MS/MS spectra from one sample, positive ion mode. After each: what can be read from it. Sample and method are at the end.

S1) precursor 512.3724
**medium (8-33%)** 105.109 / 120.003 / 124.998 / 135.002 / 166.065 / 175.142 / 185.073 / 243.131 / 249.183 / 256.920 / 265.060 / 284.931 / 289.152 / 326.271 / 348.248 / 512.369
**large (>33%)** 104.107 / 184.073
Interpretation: Likely formula C25H54NO7P ([M+H]+, ion C25H55NO7P+). Estimated probability 0.75. Observed at 6.2 min.
Peak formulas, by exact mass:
  104.107 = C5H14NO+
  124.998 = C2H6O4P+
  249.183 = C16H25O2+
  512.369 = precursor
Ranked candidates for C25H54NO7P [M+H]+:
  1-O-(2-methoxyhexadecyl)-glycerol-3-phosphocholine, CCCCCCCCCCCCCCC(COCC(O)COP(=O)([O-])OCC[N+](C)(C)C)OC (0.44)
  CCCCCCCCCCCCCCCC(C)(O)OCC(O)COP(=O)([O-])OCC[N+](C)(C)C (0.13)
  CCCCCCCCCCCCCCC(O)COCC(COP(=O)([O-])OCC[N+](C)(C)C)OC (0.04)
  CCCCCCCCCCCCCCCCCOCC(COP(=O)([O-])OCC[N+](C)(C)C)OO (0.03)
  none of these (0.36)

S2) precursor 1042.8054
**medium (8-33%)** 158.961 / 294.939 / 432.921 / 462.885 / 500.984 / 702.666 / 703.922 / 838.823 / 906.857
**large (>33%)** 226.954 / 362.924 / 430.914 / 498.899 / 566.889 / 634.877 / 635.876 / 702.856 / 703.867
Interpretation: Best ion formula, uncertain: C64H109NNaO8+. Another ion of the same compound would help confirm this. Some main peaks are unassigned, so the spectrum may be mixed. Observed at 12.2 min.

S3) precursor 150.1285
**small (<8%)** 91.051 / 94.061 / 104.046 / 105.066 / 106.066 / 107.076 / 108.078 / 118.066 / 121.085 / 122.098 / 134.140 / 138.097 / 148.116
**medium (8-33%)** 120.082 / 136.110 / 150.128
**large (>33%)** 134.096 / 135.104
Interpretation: Best ion formula, uncertain: C10H16N+. This scan alone may not settle the call. Estimated probability 0.69. Observed at 6.0 min.
Peak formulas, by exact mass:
  120.082 = C8H10N+ loss of C2H6
  134.096 = C9H12N+ loss of CH4
  150.128 = precursor

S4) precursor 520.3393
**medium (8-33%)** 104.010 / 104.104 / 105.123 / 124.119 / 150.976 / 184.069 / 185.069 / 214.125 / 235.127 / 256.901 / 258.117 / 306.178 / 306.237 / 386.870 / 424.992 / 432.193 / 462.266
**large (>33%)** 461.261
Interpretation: Best ion formula, uncertain: C26H51NO7P+. This scan alone may not settle the call. Observed at 5.9 min.

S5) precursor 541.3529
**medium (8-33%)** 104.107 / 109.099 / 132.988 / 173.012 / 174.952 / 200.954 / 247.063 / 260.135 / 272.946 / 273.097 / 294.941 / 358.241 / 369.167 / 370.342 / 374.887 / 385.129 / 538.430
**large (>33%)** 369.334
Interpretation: Best ion formula, uncertain: C26H54O9P+. This scan alone may not settle the call. Observed at 7.4 min.

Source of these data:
Organism listed for the study: Scleractinia
Mass spectrometer: maXis
Preparation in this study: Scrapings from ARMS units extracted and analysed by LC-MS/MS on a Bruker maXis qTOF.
Study design: Scrapings from autonomous reef monitoring structures (ARMS) deployed around Papua New Guinea along a known pH gradient were profiled by LC-MS. The study aims to relate the metabolomes of the reef communities to the pH gradient.
This injection: material: ARMS unit scrapings; method: maXis qTOF LC-MS; setting: coral reef with pH gradient, Papua New Guinea
Project: Papua New Guinea pH gradient ARMS
Accession: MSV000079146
